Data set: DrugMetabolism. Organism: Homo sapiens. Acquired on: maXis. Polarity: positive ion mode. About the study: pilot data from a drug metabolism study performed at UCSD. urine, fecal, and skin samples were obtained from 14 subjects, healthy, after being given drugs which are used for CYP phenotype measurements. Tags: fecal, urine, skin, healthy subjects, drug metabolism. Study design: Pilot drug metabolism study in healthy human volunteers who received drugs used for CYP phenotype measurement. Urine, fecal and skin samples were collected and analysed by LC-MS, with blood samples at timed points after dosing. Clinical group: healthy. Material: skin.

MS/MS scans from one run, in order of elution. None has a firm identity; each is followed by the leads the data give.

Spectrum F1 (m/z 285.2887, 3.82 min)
111.1117 43
195.1699 45
225.1293 49
229.1554 60
240.1906 45
240.2316 999 C15H30NO+ (loss of C2H7N)
241.2298 217
251.1844 43
267.1308 46
285.2899 877 C17H37N2O+ (precursor)
Result: Ion C17H37N2O+, likely [M+H]+ of C17H36N2O; structure open. This scan alone may not settle the call. (p = 0.71).
Chance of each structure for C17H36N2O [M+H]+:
N-[3-(Dimethylamino)propyl]dodecanamide, CCCCCCCCCCCC(=O)NCCCN(C)C: 0.07
N-[2-(dimethylamino)ethyl]tridecanamide, CCCCCCCCCCCCC(=O)NCCN(C)C: 0.07
N-[3-(ethylamino)propyl]dodecanamide, CCCCCCCCCCCC(=O)NCCCNCC: 0.03
something else: 0.83

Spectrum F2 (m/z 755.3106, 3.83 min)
253.1552 41
313.1803 37 C20H25O3+
575.2552 42
635.2673 67
636.2720 33
695.2864 214 C32H48NaO15+ (loss of C2H4O2)
696.2971 39
753.3712 32
753.4113 41
755.3103 999 C34H52NaO17+ (precursor)
Result: Ion formula probably C34H52NaO17+. This scan alone may not settle the call. (p = 0.75)

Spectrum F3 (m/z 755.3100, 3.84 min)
253.1592 36 C18H21O+
313.1776 37
316.2873 16
575.2410 24 C28H40NaO11+ (loss of C6H12O6)
635.2733 37 C32H43O13+ (loss of C2H9NaO4)
695.2899 150
696.2880 46
697.3018 16
753.4075 16
755.3099 999 C34H52NaO17+ (precursor)
Result: Ion formula probably C34H52NaO17+. (p = 0.60)

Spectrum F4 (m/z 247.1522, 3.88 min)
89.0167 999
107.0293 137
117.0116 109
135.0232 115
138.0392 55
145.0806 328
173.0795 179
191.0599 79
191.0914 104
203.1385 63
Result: Ion C12H23O5+, likely [M+H]+ of C12H22O5; structure open. Some main peaks are unassigned, so the spectrum may be mixed.

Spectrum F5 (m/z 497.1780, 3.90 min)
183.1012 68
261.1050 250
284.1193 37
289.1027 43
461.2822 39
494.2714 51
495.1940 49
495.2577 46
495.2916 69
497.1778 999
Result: Ion formula C25H30NaO9+; adduct and structure open. This scan alone may not settle the call.

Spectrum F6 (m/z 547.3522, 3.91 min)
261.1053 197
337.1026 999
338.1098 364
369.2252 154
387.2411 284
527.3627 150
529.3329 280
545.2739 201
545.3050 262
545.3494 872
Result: Ion formula probably C28H51O10+. This scan alone may not settle the call.

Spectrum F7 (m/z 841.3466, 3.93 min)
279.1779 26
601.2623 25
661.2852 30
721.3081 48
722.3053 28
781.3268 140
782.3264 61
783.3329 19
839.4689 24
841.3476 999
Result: Mass differences fit C2H4O2 to 781.3268, C6H12O6 to 661.2852.

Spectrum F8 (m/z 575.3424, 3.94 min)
227.1260 525 C12H19O4+
245.1363 267 C12H21O5+
261.1074 265
337.1034 337
369.2264 474 C20H33O6+
387.2358 999 C20H35O7+ (loss of C9H16O4)
415.2335 460 C21H35O8+ (loss of C8H16O3)
539.3224 366 C29H47O9+ (loss of 2 H2O)
557.3300 563 C29H49O10+ (loss of H2O)
558.3364 266
Result: Ion formula probably C29H51O11+.

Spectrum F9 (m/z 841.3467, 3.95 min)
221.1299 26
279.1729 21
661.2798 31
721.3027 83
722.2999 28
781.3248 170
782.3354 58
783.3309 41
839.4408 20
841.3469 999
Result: Mass differences fit C2H4O2 to 781.3248, C6H12O6 to 661.2798.

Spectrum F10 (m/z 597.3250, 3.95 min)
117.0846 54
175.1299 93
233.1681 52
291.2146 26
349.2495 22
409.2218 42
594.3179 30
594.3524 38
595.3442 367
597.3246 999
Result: Ion formula C29H50NaO11+; adduct and structure open. This scan alone may not settle the call.

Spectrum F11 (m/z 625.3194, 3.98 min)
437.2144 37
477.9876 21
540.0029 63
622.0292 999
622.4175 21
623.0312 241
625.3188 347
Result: Ion formula probably C30H50NaO12+. Another ion of the same compound would help confirm this. Some main peaks are unassigned, so the spectrum may be mixed.

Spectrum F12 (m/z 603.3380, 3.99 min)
189.1116 84 C9H17O4+
227.1254 497 C12H19O4+
397.2217 460 C21H33O7+
398.2267 120
415.2325 999 C21H35O8+ (loss of C9H16O4)
416.2375 231
567.3171 287 C30H47O10+ (loss of 2 H2O)
568.3177 91
585.3276 391 C30H49O11+ (loss of H2O)
586.3341 113
Result: Ion formula probably C30H51O12+.

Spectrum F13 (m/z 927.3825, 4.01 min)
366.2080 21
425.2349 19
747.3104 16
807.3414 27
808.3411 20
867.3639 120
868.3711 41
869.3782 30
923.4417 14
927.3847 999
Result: Mass differences fit C2H4O2 to 867.3639, C6H12O6 to 747.3104.

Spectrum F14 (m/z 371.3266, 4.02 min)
268.2625 999 C17H34NO+ (loss of C4H9NO2)
269.2665 146
371.3262 113 C21H43N2O3+ (precursor)
Result: Ion formula probably C21H43N2O3+. (p = 0.77)

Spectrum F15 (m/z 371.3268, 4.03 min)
268.2623 999 C17H34NO+ (loss of C4H9NO2)
269.2657 148
371.3267 125 C21H43N2O3+ (precursor)
Result: Ion formula probably C21H43N2O3+. (p = 0.77)

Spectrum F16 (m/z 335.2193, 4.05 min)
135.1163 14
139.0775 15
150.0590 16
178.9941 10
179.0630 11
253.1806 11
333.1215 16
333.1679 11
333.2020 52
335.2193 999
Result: Ion formula probably C18H32NaO4+. This scan alone may not settle the call.

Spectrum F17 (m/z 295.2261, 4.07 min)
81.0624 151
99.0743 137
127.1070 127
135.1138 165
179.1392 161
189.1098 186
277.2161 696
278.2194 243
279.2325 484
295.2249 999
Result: Ion formula C18H31O3+; adduct and structure open.

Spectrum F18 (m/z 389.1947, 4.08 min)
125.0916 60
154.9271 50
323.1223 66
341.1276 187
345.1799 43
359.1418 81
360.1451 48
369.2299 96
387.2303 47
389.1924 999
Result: Ion formula probably C20H30NaO6+. This scan alone may not settle the call.

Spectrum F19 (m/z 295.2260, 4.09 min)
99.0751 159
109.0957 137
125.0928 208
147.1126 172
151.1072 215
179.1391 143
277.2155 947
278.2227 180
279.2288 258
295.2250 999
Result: Ion formula C18H31O3+; adduct and structure open.

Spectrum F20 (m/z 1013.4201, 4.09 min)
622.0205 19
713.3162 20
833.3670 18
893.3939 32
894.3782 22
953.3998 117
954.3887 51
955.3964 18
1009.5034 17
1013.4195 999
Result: Ion formula probably C46H70NaO23+. This scan alone may not settle the call. (p = 0.72)

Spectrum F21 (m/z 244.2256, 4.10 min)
81.0614 20
83.0777 10
95.0787 25
123.1119 13
169.0424 12
183.1709 80
226.2152 80 C14H28NO+ (loss of H2O)
227.1990 150 C14H27O2+ (loss of NH3)
228.2018 30
244.2250 999 C14H30NO2+ (precursor)
Result: Ion formula C14H30NO2+; adduct and structure open. This scan alone may not settle the call. (p = 0.90).
Chance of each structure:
N-lauroylethanolamine, CCCCCCCCCCCC(=O)NCCO as [M+H]+: 0.09
delta-Tetradecalactone, CCCCCCCCCC1CCCC(=O)O1 as [M+NH4]+: 0.04
6-hydroxy-2,4,6,8-tetramethyl-9-(methylamino)nonanal, CNCC(C)CC(C)(O)CC(C)CC(C)C=O as [M+H]+: 0.04
something else: 0.83

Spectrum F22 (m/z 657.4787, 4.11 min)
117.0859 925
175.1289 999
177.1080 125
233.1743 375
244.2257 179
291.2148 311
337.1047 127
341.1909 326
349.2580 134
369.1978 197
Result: Ion formula C33H69O12+; adduct and structure open. This scan alone may not settle the call. Some main peaks are unassigned, so the spectrum may be mixed.

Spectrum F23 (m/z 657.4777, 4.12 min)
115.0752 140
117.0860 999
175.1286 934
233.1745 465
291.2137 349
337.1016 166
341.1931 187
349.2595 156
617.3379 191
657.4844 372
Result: Ion formula probably C33H69O12+. Some main peaks are unassigned, so the spectrum may be mixed.

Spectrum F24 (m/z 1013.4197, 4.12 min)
165.0639 14
311.1298 26 C12H23O9+
622.0302 16
653.3342 15
833.3606 19
834.3586 18
893.3792 27
953.3950 95 C44H66NaO21+ (loss of C2H4O2)
954.4102 67
1013.4204 999 C46H70NaO23+ (precursor)
Result: Ion formula probably C46H70NaO23+. (p = 0.58)

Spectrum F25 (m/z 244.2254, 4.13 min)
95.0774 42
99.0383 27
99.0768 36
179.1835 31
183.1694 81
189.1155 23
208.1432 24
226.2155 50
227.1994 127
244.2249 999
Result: Ion C14H30NO2+, likely [M+H]+ of C14H29NO2; structure open.

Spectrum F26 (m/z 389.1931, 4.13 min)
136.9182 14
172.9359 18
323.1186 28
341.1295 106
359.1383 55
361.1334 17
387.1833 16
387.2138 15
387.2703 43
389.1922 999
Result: Ion formula probably C20H30NaO6+. This scan alone may not settle the call.

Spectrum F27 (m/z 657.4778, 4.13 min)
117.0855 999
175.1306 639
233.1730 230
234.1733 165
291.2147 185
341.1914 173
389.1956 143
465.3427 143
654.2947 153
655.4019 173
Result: Ion formula probably C33H69O12+. Some main peaks are unassigned, so the spectrum may be mixed.

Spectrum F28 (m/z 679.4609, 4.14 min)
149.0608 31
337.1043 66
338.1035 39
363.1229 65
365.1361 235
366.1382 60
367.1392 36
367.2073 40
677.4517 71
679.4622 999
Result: Ion formula probably C33H68NaO12+. Another ion of the same compound would help confirm this.

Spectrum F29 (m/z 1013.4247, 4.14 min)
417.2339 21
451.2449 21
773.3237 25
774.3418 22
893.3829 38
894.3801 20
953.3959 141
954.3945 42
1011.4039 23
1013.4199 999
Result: Ion formula probably C46H70NaO23+. This scan alone may not settle the call. (p = 0.71)

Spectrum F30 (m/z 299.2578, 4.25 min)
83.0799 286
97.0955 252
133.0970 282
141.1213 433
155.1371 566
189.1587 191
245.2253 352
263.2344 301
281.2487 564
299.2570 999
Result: Ion formula probably C18H35O3+. Some main peaks are unassigned, so the spectrum may be mixed.
